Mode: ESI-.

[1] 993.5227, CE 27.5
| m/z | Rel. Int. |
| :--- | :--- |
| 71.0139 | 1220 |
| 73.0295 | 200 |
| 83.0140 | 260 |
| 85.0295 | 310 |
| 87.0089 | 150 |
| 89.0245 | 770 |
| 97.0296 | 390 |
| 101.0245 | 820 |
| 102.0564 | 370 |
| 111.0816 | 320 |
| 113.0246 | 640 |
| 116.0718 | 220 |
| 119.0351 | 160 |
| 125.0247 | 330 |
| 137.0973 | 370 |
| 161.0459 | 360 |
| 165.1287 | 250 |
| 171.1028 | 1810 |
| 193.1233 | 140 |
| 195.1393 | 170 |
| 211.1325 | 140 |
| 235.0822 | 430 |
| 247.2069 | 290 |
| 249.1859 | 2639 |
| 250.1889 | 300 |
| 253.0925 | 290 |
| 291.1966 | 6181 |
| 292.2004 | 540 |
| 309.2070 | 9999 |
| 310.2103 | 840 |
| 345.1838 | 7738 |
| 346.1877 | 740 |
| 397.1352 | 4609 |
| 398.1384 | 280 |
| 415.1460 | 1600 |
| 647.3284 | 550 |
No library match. No formula scored well. Low-mass fragments fit 171.1028 C9H15O3-, 113.0246 C5H5O3-, 101.0245 C4H5O3-, 89.0245 C3H5O3-, 71.0139 C3H3O2-.

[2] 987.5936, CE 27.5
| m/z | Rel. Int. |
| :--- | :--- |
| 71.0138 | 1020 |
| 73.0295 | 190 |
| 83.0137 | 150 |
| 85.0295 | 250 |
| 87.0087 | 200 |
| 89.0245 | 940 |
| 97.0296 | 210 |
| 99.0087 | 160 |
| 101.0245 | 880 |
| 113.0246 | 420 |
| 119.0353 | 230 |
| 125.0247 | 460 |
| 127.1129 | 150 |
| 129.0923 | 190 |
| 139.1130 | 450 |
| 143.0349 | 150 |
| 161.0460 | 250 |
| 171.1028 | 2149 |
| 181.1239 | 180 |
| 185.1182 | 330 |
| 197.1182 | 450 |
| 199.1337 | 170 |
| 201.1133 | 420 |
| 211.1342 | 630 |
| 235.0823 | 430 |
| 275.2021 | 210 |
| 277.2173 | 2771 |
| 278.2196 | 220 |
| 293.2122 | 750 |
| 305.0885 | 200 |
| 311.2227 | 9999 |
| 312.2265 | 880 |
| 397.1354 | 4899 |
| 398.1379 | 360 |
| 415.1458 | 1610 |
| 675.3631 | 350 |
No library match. No formula scored well. Low-mass fragments fit 171.1028 C9H15O3-, 101.0245 C4H5O3-, 89.0245 C3H5O3-, 71.0138 C3H3O2-.

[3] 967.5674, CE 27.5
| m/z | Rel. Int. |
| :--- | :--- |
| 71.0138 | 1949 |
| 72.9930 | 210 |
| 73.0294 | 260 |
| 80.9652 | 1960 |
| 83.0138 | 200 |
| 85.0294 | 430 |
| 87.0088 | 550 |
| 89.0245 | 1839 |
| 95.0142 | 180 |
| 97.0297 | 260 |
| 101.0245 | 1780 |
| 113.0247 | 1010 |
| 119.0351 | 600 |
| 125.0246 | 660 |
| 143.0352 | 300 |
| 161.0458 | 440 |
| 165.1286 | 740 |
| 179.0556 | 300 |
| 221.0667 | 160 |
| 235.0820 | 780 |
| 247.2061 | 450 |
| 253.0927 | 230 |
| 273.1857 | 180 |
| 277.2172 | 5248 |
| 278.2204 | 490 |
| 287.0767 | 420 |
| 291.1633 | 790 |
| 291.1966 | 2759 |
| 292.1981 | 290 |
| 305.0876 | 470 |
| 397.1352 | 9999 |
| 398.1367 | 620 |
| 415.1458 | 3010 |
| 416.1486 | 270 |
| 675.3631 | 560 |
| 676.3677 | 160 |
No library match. No formula scored well. Low-mass fragments fit 165.1286 C11H17O-, 125.0246 C6H5O3-, 119.0351 C4H7O4-, 113.0247 C5H5O3-, 101.0245 C4H5O3-, 89.0245 C3H5O3-, 87.0088 C3H3O3-, 71.0138 C3H3O2-.

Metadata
Organism listed for the study: Coriandrum sativum
Instrument: Q Exactive
Title: Reference metabolome of Coriandrum sativum, several tissues, redundant spectra removed
